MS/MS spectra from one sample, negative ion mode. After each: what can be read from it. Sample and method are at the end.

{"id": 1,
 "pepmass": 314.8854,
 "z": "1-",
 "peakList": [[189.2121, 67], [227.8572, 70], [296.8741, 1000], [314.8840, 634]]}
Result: Likely inorganic or metal-containing ion. This scan alone may not settle the call. tR 20.3 min. CE 35.

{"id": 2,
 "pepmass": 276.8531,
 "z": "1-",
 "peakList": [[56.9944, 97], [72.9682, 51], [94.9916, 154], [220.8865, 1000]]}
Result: Likely inorganic or metal-containing ion. tR 19.8 min. CE 35.

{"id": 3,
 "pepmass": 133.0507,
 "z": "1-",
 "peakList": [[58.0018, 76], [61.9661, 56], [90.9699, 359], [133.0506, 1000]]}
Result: Best ion formula, uncertain: C5H9O4-. tR 20.0 min. CE 35.

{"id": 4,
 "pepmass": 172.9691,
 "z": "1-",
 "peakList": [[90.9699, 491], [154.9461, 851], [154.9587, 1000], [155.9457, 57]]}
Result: Likely inorganic or metal-containing ion. The spectrum may be mixed. tR 19.9 min. CE 35.

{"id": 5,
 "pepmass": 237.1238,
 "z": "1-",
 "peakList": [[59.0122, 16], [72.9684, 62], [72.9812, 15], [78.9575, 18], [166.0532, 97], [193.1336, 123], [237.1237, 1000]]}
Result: Best ion formula, uncertain: C12H17N2O3-. This scan alone may not settle the call. tR 20.1 min. CE 35.

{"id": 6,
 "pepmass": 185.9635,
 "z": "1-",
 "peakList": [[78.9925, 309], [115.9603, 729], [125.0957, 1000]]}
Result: Likely inorganic or metal-containing ion. This scan alone may not settle the call. tR 20.1 min. CE 35.

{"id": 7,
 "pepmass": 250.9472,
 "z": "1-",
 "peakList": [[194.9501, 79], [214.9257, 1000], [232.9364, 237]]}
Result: Likely inorganic or metal-containing ion. tR 20.1 min. CE 35.

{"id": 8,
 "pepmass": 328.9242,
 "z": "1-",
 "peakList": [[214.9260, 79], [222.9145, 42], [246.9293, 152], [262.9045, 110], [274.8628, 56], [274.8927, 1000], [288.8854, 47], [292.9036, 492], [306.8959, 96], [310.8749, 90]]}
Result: Likely inorganic or metal-containing ion. tR 20.2 min. CE 35.

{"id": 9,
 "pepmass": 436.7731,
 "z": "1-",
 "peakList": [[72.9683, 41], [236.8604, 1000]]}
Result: Likely inorganic or metal-containing ion. This scan alone may not settle the call. tR 19.8 min. CE 35.

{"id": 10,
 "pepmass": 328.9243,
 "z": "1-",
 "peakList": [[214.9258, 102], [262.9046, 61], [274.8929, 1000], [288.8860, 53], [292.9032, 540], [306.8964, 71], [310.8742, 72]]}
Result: Likely inorganic or metal-containing ion. tR 20.6 min. CE 35.

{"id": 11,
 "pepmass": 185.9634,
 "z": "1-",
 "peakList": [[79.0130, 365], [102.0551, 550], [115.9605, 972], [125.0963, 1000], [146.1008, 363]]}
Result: Likely inorganic or metal-containing ion. This scan alone may not settle the call. tR 20.5 min. CE 35.

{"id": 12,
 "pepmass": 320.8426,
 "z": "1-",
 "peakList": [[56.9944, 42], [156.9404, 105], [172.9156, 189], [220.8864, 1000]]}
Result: Likely inorganic or metal-containing ion. tR 19.9 min. CE 35.

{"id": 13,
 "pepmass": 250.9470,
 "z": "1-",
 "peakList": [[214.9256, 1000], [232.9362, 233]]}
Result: Likely inorganic or metal-containing ion. tR 20.5 min. CE 35.

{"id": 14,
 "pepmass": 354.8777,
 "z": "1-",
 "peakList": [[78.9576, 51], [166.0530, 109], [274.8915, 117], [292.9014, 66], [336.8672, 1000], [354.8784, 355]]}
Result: Likely inorganic or metal-containing ion. tR 20.4 min. CE 35.

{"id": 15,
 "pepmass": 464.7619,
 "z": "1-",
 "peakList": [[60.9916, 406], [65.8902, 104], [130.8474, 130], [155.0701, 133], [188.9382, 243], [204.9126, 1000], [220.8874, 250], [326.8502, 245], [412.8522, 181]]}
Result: Likely inorganic or metal-containing ion. tR 19.8 min. CE 35.

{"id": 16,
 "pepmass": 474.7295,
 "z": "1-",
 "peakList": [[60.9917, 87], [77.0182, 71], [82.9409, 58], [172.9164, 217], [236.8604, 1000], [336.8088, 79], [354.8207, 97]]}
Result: Likely inorganic or metal-containing ion. This scan alone may not settle the call. tR 19.7 min. CE 35.

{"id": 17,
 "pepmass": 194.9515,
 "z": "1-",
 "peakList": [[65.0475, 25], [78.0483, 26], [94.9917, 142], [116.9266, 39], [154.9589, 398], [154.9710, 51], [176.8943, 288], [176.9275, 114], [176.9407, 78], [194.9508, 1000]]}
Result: Likely inorganic or metal-containing ion. The spectrum may be mixed. tR 20.2 min. CE 35.

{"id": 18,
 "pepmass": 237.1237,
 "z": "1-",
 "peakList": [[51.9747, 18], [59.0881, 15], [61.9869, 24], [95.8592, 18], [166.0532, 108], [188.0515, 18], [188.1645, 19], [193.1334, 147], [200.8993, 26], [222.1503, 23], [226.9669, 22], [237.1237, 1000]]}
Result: Best ion formula, uncertain: C12H17N2O3-. This scan alone may not settle the call. tR 20.5 min. CE 35.

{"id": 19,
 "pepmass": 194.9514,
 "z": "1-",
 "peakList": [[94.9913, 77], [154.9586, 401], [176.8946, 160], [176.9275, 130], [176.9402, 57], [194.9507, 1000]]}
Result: Likely inorganic or metal-containing ion. tR 20.6 min. CE 35.

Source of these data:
Sample origin: Mus musculus
MS platform: Thermo Q Exactive Orbitrap
Study design: Atlas of mouse fetal tissue metabolism from mid to late gestation in normal and diabetic (Akita) pregnancy, using 13C-glucose infusion of dams. Fetal brain and heart and maternal serum were compared across embryonic days and maternal genotype.
Sample: health: normal pregnancy (euglycemic); material: fetal brain; time: embryonic day 12; treatment: 13C-glucose infusion of dam for 3 hours; genotype: wild type dam
Project: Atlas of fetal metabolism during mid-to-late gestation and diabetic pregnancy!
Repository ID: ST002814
